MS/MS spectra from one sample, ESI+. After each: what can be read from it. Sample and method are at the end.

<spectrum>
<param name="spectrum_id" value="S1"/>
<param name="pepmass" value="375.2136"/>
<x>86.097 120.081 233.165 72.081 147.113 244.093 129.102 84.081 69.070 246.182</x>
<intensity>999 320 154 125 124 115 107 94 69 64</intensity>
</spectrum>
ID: Ranked ion formulas (unconfirmed): C18H27N6O3+ (score 0.13, explains 88%). Low-mass fragments fit 147.113 C6H15N2O2+, 129.102 C6H13N2O+, 120.081 C8H10N+, 86.097 C5H12N+, 84.081 C5H10N+, 72.081 C4H10N+, 69.070 C5H9+. Retention 546 s.

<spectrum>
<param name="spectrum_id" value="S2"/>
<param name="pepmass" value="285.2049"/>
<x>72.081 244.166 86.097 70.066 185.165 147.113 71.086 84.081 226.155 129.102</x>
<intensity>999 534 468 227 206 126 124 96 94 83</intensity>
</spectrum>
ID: Low-mass fragments fit 86.097 C5H12N+, 84.081 C5H10N+, 72.081 C4H10N+, 71.086 C5H11+, 70.066 C4H8N+. Retention 548 s.

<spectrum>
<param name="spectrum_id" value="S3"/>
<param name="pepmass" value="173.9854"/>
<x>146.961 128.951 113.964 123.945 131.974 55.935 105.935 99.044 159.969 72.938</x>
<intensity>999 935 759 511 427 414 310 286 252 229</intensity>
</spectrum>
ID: Reads as inorganic or metal-containing ion. Retention 549 s.

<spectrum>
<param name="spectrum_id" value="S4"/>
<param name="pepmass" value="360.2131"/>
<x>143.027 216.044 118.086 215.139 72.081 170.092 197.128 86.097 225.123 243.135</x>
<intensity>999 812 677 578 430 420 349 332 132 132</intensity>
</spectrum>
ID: Best ion formula, uncertain: C16H30N3O6+. This spectrum alone may not be enough to confirm it. Retention 552 s.
Peak assignments: 243.135 = C11H19N2O4+; 225.123 = C11H17N2O3+; 215.139 = C10H19N2O3+; 197.128 = C10H17N2O2+; 170.092 = C7H12N3O2+; 118.086 = C5H12NO2+; 86.097 = C5H12N+; 72.081 = C4H10N+

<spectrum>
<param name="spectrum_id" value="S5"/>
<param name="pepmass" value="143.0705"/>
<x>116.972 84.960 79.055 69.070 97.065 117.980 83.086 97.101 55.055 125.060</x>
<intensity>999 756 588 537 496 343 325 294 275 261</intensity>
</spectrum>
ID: Ion C7H11O3+, likely [M+H]+ of C7H10O3; structure open. Much of the strong signal is not assigned to this ion. Retention 556 s.

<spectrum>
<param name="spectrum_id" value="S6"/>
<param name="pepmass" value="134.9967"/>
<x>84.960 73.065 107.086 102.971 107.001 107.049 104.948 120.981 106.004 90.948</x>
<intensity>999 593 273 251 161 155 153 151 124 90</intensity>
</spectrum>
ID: Reads as metal adduct ion. Retention 559 s.

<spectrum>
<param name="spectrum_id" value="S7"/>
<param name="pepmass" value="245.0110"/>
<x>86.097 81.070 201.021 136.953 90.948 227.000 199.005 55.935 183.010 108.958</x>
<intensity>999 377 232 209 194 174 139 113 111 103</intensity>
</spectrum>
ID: Likely iron adduct ion: FeC8H13O5+. Retention 562 s.

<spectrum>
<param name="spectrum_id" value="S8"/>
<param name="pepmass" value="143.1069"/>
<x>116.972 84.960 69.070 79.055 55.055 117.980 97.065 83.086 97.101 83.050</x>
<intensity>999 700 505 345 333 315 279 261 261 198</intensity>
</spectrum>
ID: Ion C8H15O2+, likely [M+H]+ of C8H14O2; structure open. Much of the strong signal is not assigned to this ion. Retention 563 s.

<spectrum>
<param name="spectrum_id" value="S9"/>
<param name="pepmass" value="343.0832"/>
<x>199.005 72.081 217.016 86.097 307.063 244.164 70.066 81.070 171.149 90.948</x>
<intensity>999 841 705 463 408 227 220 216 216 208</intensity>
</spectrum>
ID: Losses from the precursor: 2 H2O to 307.063. Low-mass fragments fit 86.097 C5H12N+, 81.070 C6H9+, 72.081 C4H10N+, 70.066 C4H8N+. Retention 566 s.

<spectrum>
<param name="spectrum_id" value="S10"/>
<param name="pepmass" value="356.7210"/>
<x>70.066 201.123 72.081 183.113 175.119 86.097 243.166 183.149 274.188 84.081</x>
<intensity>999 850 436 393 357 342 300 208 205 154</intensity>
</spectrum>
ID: Low-mass fragments fit 86.097 C5H12N+, 84.081 C5H10N+, 72.081 C4H10N+, 70.066 C4H8N+. Retention 566 s.

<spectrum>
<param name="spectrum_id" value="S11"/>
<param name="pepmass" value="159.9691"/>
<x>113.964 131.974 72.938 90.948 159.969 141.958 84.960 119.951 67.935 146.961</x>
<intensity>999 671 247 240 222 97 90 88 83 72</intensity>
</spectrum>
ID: Reads as inorganic or metal-containing ion. Retention 568 s.

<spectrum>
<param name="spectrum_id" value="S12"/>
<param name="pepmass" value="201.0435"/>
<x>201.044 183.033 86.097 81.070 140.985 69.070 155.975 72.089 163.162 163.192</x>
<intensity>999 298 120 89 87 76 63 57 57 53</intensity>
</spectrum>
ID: Losses from the precursor: H2O to 183.033. Low-mass fragments fit 81.070 C6H9+, 69.070 C5H9+. Retention 573 s.

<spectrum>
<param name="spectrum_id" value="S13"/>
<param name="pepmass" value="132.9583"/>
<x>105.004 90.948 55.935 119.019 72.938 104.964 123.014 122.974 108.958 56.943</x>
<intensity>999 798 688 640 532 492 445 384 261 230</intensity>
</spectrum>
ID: Reads as inorganic or metal-containing ion. A better scan would help confirm this. Retention 574 s.

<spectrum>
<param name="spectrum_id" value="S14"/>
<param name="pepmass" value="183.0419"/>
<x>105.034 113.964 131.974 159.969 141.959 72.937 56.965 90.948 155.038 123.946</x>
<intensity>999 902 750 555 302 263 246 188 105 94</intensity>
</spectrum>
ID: Not annotated. Retention 575 s.

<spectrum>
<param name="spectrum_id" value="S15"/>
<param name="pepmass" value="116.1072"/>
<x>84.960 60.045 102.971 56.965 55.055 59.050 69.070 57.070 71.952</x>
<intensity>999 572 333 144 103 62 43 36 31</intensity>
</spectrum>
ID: Best ion formula, uncertain: C6H14NO+. Much of the strong signal is not assigned to this ion. Retention 575 s.

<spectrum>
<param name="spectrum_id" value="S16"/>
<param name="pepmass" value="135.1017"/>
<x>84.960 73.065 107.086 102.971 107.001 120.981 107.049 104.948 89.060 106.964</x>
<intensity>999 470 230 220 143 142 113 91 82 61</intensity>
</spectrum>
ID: Ion formula C6H15O3+; adduct and structure open. Much of the strong signal is not assigned to this ion. Retention 579 s.

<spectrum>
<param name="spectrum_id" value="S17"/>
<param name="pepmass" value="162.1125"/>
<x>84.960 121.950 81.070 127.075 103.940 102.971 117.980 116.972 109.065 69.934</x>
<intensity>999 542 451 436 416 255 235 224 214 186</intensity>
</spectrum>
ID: Best ion formula, uncertain: C7H16NO3+. This spectrum alone may not be enough to confirm it. Much of the strong signal is not assigned to this ion. Retention 586 s.

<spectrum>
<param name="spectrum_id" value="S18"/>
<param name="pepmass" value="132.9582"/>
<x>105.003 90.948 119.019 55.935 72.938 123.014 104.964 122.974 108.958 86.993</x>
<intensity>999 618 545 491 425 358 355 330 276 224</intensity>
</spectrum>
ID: Losses from the precursor: CO to 104.964, C2H2O to 90.948, C2H4O2 to 72.938. Retention 596 s.

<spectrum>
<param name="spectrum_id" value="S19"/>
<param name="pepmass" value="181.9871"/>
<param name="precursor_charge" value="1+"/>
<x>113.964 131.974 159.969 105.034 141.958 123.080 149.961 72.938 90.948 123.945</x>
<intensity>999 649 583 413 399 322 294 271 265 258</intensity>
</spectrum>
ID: Reads as inorganic or metal-containing ion. Retention 597 s.

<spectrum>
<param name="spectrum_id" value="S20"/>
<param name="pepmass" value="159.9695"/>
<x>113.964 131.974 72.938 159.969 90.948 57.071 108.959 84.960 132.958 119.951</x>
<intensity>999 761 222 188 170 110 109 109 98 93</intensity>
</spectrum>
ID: Reads as inorganic or metal-containing ion. Retention 601 s.

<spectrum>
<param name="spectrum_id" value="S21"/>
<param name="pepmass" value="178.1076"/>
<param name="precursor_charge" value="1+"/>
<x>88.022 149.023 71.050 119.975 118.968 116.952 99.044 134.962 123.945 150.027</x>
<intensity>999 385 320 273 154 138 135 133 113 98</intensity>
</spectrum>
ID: Low-mass fragments fit 71.050 C4H7O+. Retention 607 s.

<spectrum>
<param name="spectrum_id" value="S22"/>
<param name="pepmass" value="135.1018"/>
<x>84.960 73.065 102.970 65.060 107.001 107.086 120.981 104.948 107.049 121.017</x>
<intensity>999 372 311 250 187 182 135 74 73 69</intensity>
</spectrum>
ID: Ion formula C6H15O3+; adduct and structure open. Much of the strong signal is not assigned to this ion. Retention 614 s.

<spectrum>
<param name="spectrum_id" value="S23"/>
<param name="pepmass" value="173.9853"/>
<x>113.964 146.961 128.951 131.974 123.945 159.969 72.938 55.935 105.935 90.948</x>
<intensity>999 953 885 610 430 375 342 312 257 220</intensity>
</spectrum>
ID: Reads as inorganic or metal-containing ion. Retention 619 s.

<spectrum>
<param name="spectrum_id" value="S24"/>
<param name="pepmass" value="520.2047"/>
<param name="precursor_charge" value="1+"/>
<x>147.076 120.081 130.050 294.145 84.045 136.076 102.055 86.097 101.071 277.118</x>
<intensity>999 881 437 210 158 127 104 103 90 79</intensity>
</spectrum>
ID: Low-mass fragments fit 147.076 C5H11N2O3+, 136.076 C8H10NO+, 130.050 C5H8NO3+, 120.081 C8H10N+, 102.055 C4H8NO2+, 101.071 C4H9N2O+, 86.097 C5H12N+, 84.045 C4H6NO+. Retention 622 s.

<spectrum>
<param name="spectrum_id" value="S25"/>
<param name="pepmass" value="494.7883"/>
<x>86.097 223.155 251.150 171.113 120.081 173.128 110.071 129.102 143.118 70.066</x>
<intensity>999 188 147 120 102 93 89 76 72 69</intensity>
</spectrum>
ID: Low-mass fragments fit 120.081 C8H10N+, 110.071 C5H8N3+, 86.097 C5H12N+, 70.066 C4H8N+. Retention 628 s.

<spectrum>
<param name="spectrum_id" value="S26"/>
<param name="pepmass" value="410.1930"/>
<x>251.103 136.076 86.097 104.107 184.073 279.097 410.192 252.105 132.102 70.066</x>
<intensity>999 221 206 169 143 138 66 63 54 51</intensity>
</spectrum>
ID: Tentatively Asp-Tyr-Ile, CCC(C)C(NC(=O)C(Cc1ccc(O)cc1)NC(=O)C(N)CC(=O)O)C(=O)O or a related isomer (C19H27N3O7, [M+H]+). Retention 631 s.
Peak assignments: 410.192 = C19H28N3O7+ (precursor); 279.097 = C13H15N2O5+; 251.103 = C12H15N2O4+; 184.073 = C9H12O4+•; 136.076 = C8H10NO+; 132.102 = C6H14NO2+; 104.107 = C5H14NO+; 86.097 = C5H12N+; 70.066 = C4H8N+
Ranked candidates for C19H27N3O7 [M+H]+: 0.27 Asp-Tyr-Leu, CC(C)CC(NC(=O)C(Cc1ccc(O)cc1)NC(=O)C(N)CC(=O)O)C(=O)O; 0.17 Asp-Tyr-Ile, CCC(C)C(NC(=O)C(Cc1ccc(O)cc1)NC(=O)C(N)CC(=O)O)C(=O)O; 0.56 none of these

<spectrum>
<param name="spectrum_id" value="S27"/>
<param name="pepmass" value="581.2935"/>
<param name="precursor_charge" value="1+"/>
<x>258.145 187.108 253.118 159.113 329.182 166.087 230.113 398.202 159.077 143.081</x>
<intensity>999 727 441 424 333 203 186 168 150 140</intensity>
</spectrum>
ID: Best ion formula, uncertain: C26H41N6O9+. Retention 631 s.
Peak assignments: 258.145 = C11H20N3O4+; 253.118 = C12H17N2O4+; 230.113 = C9H16N3O4+; 187.108 = C8H15N2O3+; 166.087 = C9H12NO2+; 159.113 = C7H15N2O2+; 159.077 = C6H11N2O3+; 143.081 = C6H11N2O2+

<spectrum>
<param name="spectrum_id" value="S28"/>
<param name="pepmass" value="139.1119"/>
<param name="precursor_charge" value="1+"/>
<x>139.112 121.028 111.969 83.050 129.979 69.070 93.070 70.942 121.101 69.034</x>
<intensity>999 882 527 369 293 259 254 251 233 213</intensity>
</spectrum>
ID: Ion formula C9H15O+; adduct and structure open. Retention 640 s.

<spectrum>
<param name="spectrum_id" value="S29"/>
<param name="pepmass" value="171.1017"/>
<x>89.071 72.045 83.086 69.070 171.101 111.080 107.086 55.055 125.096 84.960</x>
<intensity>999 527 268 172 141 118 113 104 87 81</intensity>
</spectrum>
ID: Ion C9H15O3+, likely [M+H]+ of C9H14O3; structure open. Retention 645 s.

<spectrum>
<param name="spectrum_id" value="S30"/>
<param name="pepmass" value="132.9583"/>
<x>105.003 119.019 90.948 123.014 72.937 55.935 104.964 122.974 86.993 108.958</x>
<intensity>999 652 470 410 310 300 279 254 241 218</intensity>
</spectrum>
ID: Losses from the precursor: CO to 104.964, C2H2O to 90.948, C2H4O2 to 72.937. Retention 652 s.

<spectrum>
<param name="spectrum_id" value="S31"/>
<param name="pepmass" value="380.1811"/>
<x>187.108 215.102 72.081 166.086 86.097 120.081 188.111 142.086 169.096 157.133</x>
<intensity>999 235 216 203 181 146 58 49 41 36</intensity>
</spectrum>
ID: Tentatively Asp-Val-Phe, CC(C)C(NC(=O)C(N)CC(=O)O)C(=O)NC(Cc1ccccc1)C(=O)O or a related isomer (C18H25N3O6, [M+H]+). Retention 654 s.
Peak assignments: 215.102 = C9H15N2O4+; 187.108 = C8H15N2O3+; 166.086 = C9H12NO2+; 142.086 = C7H12NO2+; 120.081 = C8H10N+; 86.097 = C5H12N+; 72.081 = C4H10N+
Ranked candidates for C18H25N3O6 [M+H]+: 0.67 Asp-Val-Phe, CC(C)C(NC(=O)C(N)CC(=O)O)C(=O)NC(Cc1ccccc1)C(=O)O; 0.33 none of these

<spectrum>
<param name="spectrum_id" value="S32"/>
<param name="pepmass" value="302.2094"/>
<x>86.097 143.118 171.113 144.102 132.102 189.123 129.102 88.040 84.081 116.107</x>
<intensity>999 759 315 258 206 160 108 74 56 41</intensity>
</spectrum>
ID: Low-mass fragments fit 144.102 C7H14NO2+, 129.102 C6H13N2O+, 88.040 C3H6NO2+, 86.097 C5H12N+, 84.081 C5H10N+. Retention 655 s.

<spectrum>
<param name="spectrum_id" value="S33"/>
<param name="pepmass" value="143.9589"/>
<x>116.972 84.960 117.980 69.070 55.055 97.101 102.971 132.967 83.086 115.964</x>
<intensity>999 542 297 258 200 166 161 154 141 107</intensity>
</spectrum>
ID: Reads as inorganic or metal-containing ion. Retention 655 s.

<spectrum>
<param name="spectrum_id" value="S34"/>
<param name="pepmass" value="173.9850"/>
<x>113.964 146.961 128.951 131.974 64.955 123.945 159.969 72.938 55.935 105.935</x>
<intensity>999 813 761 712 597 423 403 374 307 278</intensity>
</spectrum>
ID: Reads as inorganic or metal-containing ion. Retention 655 s.

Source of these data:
Organism or sample type: Pavona decussata
Mass spectrometer: ThermoTM Q-ExactiveTM mass spectrometer
Preparation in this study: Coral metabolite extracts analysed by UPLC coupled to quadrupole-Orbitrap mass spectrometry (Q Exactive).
Material: coral
Study: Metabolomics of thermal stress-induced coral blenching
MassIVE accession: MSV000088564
